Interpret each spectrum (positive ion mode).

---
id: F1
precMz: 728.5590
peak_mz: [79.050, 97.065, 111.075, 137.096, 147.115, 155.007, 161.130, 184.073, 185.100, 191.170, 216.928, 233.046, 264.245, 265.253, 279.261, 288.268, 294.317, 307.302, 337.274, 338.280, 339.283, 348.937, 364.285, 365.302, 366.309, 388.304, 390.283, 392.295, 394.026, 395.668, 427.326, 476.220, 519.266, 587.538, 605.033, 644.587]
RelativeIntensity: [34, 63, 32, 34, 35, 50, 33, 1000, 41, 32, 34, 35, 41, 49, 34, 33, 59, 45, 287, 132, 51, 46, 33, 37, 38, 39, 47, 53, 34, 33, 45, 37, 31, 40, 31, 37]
ion: [null, "C6H9O+", null, null, null, null, null, "C5H15NO4P+", null, null, null, null, null, "C18H33O+", null, null, null, null, "C21H37O3+", null, null, null, null, null, null, null, null, "C27H38NO+", null, null, null, null, null, "C39H71O3+", null, null]
Ion formula probably C41H79NO7P+. Estimated probability 0.74. Retention 8.2 min.

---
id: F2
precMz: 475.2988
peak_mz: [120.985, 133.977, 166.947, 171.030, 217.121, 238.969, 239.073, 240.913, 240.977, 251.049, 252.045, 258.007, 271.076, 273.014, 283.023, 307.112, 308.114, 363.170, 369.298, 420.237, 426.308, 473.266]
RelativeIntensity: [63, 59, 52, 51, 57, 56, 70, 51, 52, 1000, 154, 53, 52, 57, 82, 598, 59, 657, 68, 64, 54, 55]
Composition C28H44O4P+; not identified further. This scan alone may not settle the call. Retention 8.3 min.

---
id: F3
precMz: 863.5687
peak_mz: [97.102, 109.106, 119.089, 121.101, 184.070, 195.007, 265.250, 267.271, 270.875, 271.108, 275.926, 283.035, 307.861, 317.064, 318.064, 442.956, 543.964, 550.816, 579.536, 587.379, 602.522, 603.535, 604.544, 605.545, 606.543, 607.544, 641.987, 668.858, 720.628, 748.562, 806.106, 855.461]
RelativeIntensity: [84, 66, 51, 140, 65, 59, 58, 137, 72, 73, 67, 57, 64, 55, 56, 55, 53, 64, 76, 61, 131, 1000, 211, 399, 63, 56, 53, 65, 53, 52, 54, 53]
ion: ["C7H13+", null, null, "C9H13+", null, null, null, null, null, null, null, "C12H12O6P+", null, null, null, null, null, null, "C37H71O4+", "C31H55O10+", null, "C39H71O4+", "C39H72O4+•", null, null, null, null, null, null, null, null, null]
Ion formula probably C45H84O13P+. This scan alone may not settle the call. Estimated probability 0.71. Retention 8.4 min.

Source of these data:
Acquired on: maXis
Run type: blank
Method: positive ESI, C18 RP-UPLC, maXis Impact, methanol blank
